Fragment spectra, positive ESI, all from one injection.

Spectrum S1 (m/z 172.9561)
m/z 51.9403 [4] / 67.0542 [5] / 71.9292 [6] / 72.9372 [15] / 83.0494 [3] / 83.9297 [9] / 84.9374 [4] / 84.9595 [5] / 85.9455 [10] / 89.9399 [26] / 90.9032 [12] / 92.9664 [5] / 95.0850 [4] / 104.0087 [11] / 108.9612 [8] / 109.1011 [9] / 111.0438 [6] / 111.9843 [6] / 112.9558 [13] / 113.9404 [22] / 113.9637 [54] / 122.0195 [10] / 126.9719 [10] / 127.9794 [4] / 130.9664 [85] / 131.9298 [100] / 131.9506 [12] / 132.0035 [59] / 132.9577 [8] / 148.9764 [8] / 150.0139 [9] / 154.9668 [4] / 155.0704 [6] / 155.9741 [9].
Likely inorganic or metal-containing ion. Confidence 0.80. Elutes at 0.4 min.

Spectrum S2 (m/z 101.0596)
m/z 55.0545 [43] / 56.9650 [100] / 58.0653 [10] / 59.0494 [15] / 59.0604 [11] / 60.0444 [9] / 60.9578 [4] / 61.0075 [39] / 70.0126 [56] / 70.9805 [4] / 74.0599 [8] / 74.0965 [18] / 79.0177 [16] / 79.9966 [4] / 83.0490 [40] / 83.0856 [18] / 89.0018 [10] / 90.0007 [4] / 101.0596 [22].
Low-mass fragments fit 60.0444 C2H6NO+, 59.0604 C2H7N2+, 59.0494 C3H7O+, 55.0545 C4H7+. Elutes at 0.8 min.

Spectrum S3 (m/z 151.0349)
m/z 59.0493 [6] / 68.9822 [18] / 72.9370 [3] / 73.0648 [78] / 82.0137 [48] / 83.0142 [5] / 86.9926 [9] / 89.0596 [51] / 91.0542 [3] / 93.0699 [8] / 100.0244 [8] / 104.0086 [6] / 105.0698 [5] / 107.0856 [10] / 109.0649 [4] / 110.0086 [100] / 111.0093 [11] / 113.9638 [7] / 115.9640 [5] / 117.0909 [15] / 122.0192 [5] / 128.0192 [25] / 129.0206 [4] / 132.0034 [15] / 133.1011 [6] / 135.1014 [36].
Low-mass fragments fit 59.0493 C3H7O+. Elutes at 0.8 min.

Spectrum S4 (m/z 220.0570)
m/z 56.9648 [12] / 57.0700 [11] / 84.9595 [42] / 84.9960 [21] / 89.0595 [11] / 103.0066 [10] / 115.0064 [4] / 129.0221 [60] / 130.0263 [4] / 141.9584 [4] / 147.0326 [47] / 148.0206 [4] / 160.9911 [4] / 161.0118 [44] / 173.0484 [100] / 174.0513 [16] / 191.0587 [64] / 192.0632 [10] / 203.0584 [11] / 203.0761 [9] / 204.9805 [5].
Low-mass fragments fit 89.0595 C4H9O2+, 57.0700 C4H9+. Elutes at 0.9 min.

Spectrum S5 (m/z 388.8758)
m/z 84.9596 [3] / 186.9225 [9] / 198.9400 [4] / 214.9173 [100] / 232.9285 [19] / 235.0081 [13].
Likely inorganic or metal-containing ion. Confidence 0.80. Elutes at 1.0 min.

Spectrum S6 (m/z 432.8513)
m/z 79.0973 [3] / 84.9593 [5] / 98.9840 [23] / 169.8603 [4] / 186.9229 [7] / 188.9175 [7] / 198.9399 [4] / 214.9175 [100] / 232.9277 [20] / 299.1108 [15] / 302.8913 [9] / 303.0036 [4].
Likely inorganic or metal-containing ion. Confidence 0.80. Elutes at 1.0 min.

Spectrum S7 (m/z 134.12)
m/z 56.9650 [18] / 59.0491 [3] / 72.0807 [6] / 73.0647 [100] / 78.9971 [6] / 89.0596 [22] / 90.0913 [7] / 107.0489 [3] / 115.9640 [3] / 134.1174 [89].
Unknown. Elutes at 1.1 min.

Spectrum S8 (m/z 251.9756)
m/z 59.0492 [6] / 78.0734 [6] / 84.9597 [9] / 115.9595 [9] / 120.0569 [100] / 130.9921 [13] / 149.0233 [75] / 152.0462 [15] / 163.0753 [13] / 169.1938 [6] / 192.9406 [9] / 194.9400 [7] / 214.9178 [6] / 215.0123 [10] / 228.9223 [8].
Not annotated. Elutes at 1.2 min.

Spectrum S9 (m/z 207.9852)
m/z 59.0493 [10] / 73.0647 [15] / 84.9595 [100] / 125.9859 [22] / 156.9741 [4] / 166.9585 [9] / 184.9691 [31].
Likely inorganic or metal-containing ion. Confidence 0.80. Elutes at 1.2 min.

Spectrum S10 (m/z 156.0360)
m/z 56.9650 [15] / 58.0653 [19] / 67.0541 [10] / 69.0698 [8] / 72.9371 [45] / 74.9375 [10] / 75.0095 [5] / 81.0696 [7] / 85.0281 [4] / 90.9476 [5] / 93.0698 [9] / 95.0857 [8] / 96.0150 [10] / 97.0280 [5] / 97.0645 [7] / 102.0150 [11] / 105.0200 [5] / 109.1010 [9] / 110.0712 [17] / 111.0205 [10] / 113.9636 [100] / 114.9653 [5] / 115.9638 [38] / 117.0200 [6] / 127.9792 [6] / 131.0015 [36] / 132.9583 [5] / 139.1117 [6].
No annotation. Elutes at 1.3 min.

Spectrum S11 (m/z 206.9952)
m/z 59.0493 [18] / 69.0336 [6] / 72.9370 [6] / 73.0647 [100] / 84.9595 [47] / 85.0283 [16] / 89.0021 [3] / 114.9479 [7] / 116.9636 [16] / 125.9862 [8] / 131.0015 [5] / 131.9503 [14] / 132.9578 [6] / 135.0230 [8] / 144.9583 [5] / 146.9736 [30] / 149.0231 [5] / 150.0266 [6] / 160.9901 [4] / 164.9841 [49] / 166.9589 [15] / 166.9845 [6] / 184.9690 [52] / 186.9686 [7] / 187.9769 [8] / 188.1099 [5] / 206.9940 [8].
No confident match or formula. Elutes at 1.3 min.

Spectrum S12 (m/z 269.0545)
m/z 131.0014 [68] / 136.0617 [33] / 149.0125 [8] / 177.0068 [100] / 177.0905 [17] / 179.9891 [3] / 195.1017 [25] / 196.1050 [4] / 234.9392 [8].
Reads as calcium adduct ion (CaC7H17O8+). Confidence 0.51. Elutes at 1.3 min.

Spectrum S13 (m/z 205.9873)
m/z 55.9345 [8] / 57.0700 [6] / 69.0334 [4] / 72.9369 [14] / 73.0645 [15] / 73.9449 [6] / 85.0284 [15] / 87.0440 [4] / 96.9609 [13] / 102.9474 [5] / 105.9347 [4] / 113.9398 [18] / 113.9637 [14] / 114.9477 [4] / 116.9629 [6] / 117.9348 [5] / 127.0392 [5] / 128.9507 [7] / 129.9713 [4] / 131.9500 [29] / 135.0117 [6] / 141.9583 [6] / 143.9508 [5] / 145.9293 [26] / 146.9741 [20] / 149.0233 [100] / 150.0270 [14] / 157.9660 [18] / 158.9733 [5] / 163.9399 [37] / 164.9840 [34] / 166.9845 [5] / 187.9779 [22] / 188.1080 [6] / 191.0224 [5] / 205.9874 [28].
Likely inorganic or metal-containing ion. Confidence 0.80. Elutes at 1.3 min.

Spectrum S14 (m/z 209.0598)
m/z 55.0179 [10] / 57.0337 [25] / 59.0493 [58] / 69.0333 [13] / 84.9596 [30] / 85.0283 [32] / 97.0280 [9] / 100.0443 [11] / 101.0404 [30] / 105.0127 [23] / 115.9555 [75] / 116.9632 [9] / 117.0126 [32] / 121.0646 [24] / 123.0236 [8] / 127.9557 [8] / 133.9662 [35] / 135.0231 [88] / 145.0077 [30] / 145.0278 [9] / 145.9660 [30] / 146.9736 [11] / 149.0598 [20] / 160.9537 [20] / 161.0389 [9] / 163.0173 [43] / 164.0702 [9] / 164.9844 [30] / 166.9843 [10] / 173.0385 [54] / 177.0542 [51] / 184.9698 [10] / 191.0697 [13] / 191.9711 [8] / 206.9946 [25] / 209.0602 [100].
Low-mass fragments fit 59.0493 C3H7O+, 57.0337 C3H5O+, 55.0179 C3H3O+. Elutes at 1.3 min.

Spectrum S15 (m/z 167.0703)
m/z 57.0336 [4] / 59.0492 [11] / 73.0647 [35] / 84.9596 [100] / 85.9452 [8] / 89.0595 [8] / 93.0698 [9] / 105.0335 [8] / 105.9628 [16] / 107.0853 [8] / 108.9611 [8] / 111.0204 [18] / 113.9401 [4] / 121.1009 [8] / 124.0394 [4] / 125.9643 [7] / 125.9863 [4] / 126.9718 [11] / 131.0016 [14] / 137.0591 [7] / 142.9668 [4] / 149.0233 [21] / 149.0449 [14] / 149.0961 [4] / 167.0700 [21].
Low-mass fragments fit 89.0595 C4H9O2+, 59.0492 C3H7O+. Elutes at 1.4 min.

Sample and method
Organisms in the study include: Bacteria, Fungi
Mass spectrometer: Q Exactive Plus
Study design: Thirty wood species were naturally inoculated, wetted and held at high humidity to study how wood extractive chemistry relates to microbial growth. Wood shavings and surface swab extracts were profiled by reverse phase LC-MS/MS.
Sample: material: surface swab extract (ethanol) of wetted wood coupon; method: reverse phase LC-MS/MS, Q Exactive Plus; extract: ethanol swab extract
Study: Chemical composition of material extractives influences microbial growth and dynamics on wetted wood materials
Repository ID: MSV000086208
